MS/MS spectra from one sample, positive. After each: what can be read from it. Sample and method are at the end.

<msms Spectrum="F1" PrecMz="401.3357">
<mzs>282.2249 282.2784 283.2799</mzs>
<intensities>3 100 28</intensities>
<annotation>"" "C18H36NO+" ""</annotation>
</msms>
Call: Tentatively CCCCCCCCCCCCCCCC(=O)NCCN(CCO)CC(=O)O or a related isomer (C22H44N2O4, [M+H]+). Likely class: Carboxylic acids and derivatives. A better scan would help confirm this. It comes off at 463 s.
Possible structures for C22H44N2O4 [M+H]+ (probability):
  CCCCCCCCCCCCCCCC(=O)NCCN(CCO)CC(=O)O, p=0.62
  not listed, p=0.38

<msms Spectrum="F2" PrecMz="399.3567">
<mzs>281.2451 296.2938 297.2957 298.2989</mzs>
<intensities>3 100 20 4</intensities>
<annotation>"" "C19H38NO+" "" ""</annotation>
</msms>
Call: Likely pendecamaine, CCCCCCCCCCCCCCCC(=O)NCCC[N+](C)(C)CC(=O)[O-] or a close isomer (C23H46N2O3, [M+H]+). Likely class: Carboxylic acids and derivatives. It comes off at 474 s.
Possible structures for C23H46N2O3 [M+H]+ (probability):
  pendecamaine, CCCCCCCCCCCCCCCC(=O)NCCC[N+](C)(C)CC(=O)[O-], p=0.80
  not listed, p=0.20

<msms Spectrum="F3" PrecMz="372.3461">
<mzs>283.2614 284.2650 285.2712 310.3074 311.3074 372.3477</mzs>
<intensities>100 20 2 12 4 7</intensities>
<annotation>"C18H35O2+" "" "" "C20H40NO+" "" "C22H46NO3+ (precursor)"</annotation>
</msms>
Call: Ion C22H46NO3+, likely [M+H]+ of C22H45NO3; structure open. It comes off at 508 s.
Possible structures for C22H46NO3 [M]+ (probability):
  2-hexadecanoyloxyethyl-(2-hydroxyethyl)-dimethylazanium, CCCCCCCCCCCCCCCC(=O)OCC[N+](C)(C)CCO, p=0.11
  not listed, p=0.89

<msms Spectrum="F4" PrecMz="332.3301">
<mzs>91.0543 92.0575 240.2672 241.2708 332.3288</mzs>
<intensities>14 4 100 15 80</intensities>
<annotation>"C7H7+" "" "C16H34N+" "" "C23H42N+ (precursor)"</annotation>
</msms>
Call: Tentatively dodecyl-[(4-ethylphenyl)methyl]-dimethylazanium, CCCCCCCCCCCC[N+](C)(C)Cc1ccc(CC)cc1 or a related isomer (C23H42N, [M]+). A better scan would help confirm this. It comes off at 511 s.
Possible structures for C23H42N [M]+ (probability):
  dodecyl-[(4-ethylphenyl)methyl]-dimethylazanium, CCCCCCCCCCCC[N+](C)(C)Cc1ccc(CC)cc1, p=0.54
  not listed, p=0.46

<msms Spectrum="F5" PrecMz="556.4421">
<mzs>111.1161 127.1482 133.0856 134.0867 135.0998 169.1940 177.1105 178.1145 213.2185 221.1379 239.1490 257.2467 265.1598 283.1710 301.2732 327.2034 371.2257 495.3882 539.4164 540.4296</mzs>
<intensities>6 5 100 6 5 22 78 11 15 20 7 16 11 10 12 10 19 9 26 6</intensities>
<annotation>"C8H15+" "C9H19+" "C6H13O3+" "" "C6H15O3+" "C12H25+" "C8H17O4+" "" "" "C10H21O5+" "C10H23O6+" "C16H33O2+" "" "" "C18H37O3+" "C14H31O8+" "C16H35O9+" "C26H55O8+" "C28H59O9+" ""</annotation>
</msms>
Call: Tentatively Octaethylene glycol monododecyl ether, CCCCCCCCCCCCOCCOCCOCCOCCOCCOCCOCCOCCO or a related isomer (C28H58O9, [M+NH4]+). Likely class: Organooxygen compounds. It comes off at 526 s.
Possible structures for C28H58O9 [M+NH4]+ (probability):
  Octaethylene glycol monododecyl ether, CCCCCCCCCCCCOCCOCCOCCOCCOCCOCCOCCOCCO, p=0.60
  not listed, p=0.40

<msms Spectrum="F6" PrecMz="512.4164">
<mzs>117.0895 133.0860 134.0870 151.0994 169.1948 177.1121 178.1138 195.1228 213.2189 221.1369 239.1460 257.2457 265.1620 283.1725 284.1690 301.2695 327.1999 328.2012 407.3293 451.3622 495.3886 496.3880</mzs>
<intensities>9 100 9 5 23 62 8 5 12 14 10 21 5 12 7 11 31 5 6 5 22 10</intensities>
<annotation>"C6H13O2+" "C6H13O3+" "" "" "C12H25+" "C8H17O4+" "" "C8H19O5+" "C14H29O+" "C10H21O5+" "C10H23O6+" "C16H33O2+" "C12H25O6+" "C12H27O7+" "C11H26NO7+" "" "C14H31O8+" "" "" "C24H51O7+" "C26H55O8+" "C25H54NO8+"</annotation>
</msms>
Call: Tentatively Dodecylheptaglycol, CCCCCCCCCCCCOCCOCCOCCOCCOCCOCCOCCO or a related isomer (C26H54O8, [M+NH4]+). Likely class: Organooxygen compounds. It comes off at 527 s.
Possible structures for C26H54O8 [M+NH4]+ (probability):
  Dodecylheptaglycol, CCCCCCCCCCCCOCCOCCOCCOCCOCCOCCOCCO, p=0.64
  not listed, p=0.36

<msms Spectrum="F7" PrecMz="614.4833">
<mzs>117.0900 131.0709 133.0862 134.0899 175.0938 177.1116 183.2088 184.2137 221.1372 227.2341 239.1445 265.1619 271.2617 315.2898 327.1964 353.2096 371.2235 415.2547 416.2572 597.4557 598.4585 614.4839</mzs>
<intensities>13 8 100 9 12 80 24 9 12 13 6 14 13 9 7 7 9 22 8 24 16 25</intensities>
<annotation>"C6H13O2+" "C6H11O3+" "C6H13O3+" "" "" "C8H17O4+" "C13H27+" "" "C10H21O5+" "" "C17H19O+" "C12H25O6+" "C17H35O2+" "C19H39O3+" "" "" "C16H35O9+" "C18H39O10+" "" "C31H65O10+" "C30H64NO10+" "C31H68NO10+ (precursor)"</annotation>
</msms>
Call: Tentatively CCCCCCCCCCCCCOCCOCCOCCOCCOCCOCCOCCOCCOCCO or a related isomer (C31H64O10, [M+NH4]+). Likely class: Organooxygen compounds. It comes off at 552 s.
Possible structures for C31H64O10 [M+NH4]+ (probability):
  CCCCCCCCCCCCCOCCOCCOCCOCCOCCOCCOCCOCCOCCO, p=0.37
  CC(C)CCCCCCCCCCOCCOCCOCCOCCOCCOCCOCCOCCOCCO, p=0.06
  CCCCCCCCCCC(C)COCCOCCOCCOCCOCCOCCOCCOCCOCCO, p=0.04
  not listed, p=0.53

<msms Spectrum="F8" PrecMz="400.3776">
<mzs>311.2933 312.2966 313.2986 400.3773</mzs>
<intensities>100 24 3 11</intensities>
<annotation>"C20H39O2+" "" "" "C24H50NO3+ (precursor)"</annotation>
</msms>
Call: Tentatively 2-hydroxyethyl-dimethyl-(2-octadecanoyloxyethyl)azanium, CCCCCCCCCCCCCCCCCC(=O)OCC[N+](C)(C)CCO or a related isomer (C24H50NO3, [M]+). It comes off at 552 s.
Possible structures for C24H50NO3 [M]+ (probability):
  2-hydroxyethyl-dimethyl-(2-octadecanoyloxyethyl)azanium, CCCCCCCCCCCCCCCCCC(=O)OCC[N+](C)(C)CCO, p=0.59
  not listed, p=0.41

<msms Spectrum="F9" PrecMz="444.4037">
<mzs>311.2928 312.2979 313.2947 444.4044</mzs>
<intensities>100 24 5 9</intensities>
<annotation>"C20H39O2+" "" "" "C26H54NO4+ (precursor)"</annotation>
</msms>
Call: Ion formula probably C26H54NO4+. It comes off at 568 s.
Possible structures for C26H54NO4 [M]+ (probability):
  CCCCCCCCCCCCCCCCCC(=O)OCC[N+](C)(C)CCOCCO (in silico), p=0.11
  not listed, p=0.89

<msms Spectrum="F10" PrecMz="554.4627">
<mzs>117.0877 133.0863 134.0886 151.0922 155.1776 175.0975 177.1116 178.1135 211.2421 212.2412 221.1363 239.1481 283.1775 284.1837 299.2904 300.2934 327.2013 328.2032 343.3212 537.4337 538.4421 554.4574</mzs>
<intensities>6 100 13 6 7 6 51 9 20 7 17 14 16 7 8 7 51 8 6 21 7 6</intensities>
<annotation>"" "" "" "" "C11H23+" "C8H15O4+" "" "" "C15H31+" "" "" "C10H23O6+" "" "" "" "" "C14H31O8+" "" "" "C29H61O8+" "" "C29H64NO8+ (precursor)"</annotation>
</msms>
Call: Tentatively CCCCCCCCCCCCCCCOCCOCCOCCOCCOCCOCCOCCO or a related isomer (C29H60O8, [M+NH4]+). Likely class: Organooxygen compounds. It comes off at 609 s.
Possible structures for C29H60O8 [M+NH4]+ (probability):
  CCCCCCCCCCCCCCCOCCOCCOCCOCCOCCOCCOCCO, p=0.54
  not listed, p=0.46

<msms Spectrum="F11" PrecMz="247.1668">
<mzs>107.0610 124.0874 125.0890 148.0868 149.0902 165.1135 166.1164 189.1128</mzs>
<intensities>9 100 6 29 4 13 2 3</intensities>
<annotation>"C6H7N2+" "C6H10N3+" "" "C8H10N3+" "" "C8H13N4+" "" ""</annotation>
</msms>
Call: Ion formula probably C12H19N6+. It comes off at 855 s.

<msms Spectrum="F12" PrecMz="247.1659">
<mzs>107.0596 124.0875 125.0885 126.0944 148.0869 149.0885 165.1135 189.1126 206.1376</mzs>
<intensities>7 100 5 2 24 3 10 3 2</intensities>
<annotation>"C6H7N2+" "C6H10N3+" "" "" "C8H10N3+" "" "C8H13N4+" "" ""</annotation>
</msms>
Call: Ion formula probably C12H19N6+. It comes off at 858 s.

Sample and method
Species named by the depositors: Homo sapiens
Acquired on: maXis
Preparation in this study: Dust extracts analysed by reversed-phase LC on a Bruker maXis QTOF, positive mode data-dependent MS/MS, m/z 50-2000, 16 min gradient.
Health: no asthma
Material: child mattress dust
Data set: Mattress Dust
